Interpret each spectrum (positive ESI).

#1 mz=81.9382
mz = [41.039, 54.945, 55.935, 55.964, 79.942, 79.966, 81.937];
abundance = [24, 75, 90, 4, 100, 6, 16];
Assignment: Reads as inorganic or metal-containing ion.

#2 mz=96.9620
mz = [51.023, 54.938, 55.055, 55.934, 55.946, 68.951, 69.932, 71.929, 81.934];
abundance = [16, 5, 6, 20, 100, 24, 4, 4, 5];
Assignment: Reads as inorganic or metal-containing ion.

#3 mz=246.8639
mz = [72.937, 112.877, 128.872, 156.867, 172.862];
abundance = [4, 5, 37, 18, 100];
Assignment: Reads as inorganic or metal-containing ion.

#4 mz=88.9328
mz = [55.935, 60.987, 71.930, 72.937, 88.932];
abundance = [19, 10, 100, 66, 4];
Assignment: Reads as inorganic or metal-containing ion.

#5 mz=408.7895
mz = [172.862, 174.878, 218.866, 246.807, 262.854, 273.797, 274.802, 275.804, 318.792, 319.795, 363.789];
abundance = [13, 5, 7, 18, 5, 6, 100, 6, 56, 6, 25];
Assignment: Reads as inorganic or metal-containing ion.

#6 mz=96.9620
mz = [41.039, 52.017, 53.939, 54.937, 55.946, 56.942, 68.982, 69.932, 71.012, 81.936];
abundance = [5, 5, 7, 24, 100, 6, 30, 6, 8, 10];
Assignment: Reads as inorganic or metal-containing ion.

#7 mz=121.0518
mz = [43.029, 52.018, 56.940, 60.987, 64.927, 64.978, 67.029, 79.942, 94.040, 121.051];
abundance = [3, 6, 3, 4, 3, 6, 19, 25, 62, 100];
annotation = ["", "C3H2N+ (C2H3N3 lost)", "", "", "", "", "C3H3N2+ (C2H2N2 lost)", "", "C4H4N3+ (HCN lost)", "C5H5N4+ precursor"]
Assignment: Likely Purine, c1ncc2nc[nH]c2n1 (C5H4N4, [M+H]+). Likely class: Diazines.
Chance of each structure for C5H4N4 [M+H]+: Purine, c1ncc2nc[nH]c2n1: 79%; 4-aminopyrimidine-5-carbonitrile, N#Cc1cncnc1N: 4%; 1H-pyrrolo[2,3-d]imidazol-5-imine, N=C1C=c2[nH]cnc2=N1: 3%; none of these: 14%

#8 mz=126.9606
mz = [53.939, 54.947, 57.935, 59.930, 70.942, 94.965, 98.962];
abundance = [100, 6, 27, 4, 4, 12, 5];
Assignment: Reads as inorganic or metal-containing ion.

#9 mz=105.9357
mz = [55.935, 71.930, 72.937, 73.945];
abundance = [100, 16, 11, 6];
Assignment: Reads as inorganic or metal-containing ion.

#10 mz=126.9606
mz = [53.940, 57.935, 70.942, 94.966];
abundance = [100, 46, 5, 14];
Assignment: Reads as inorganic or metal-containing ion.

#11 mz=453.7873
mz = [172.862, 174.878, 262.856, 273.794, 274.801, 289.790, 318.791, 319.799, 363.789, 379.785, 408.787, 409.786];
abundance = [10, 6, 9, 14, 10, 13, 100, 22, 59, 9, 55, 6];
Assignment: Reads as inorganic or metal-containing ion.

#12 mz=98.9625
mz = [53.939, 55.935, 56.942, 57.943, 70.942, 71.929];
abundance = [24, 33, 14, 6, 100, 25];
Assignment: Reads as inorganic or metal-containing ion.

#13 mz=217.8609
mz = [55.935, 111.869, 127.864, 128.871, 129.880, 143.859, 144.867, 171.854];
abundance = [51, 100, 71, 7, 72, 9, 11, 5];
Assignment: Reads as inorganic or metal-containing ion.

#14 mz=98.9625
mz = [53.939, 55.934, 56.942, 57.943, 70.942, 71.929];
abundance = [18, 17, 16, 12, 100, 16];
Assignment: Reads as inorganic or metal-containing ion.

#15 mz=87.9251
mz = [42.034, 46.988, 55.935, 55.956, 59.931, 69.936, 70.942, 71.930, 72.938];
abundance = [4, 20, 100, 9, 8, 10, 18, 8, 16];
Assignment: Reads as inorganic or metal-containing ion.

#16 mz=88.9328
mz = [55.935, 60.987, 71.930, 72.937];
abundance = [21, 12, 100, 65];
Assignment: Reads as inorganic or metal-containing ion.

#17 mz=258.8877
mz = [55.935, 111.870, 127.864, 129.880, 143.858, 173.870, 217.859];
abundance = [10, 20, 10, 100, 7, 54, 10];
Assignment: Reads as inorganic or metal-containing ion.

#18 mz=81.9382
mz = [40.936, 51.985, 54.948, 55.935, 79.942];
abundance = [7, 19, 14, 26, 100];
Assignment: Reads as inorganic or metal-containing ion.

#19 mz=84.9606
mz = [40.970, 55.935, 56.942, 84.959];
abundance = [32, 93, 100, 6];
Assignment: Reads as inorganic or metal-containing ion.

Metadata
Organism or sample type: Homo sapiens
Acquired on: 6545 Q-TOF LC/MS
Study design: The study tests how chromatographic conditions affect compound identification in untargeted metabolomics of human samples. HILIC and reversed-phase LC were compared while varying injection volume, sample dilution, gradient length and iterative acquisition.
Dose: 25 uL injection
Project: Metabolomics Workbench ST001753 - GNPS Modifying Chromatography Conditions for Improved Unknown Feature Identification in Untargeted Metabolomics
Keywords: GNPS
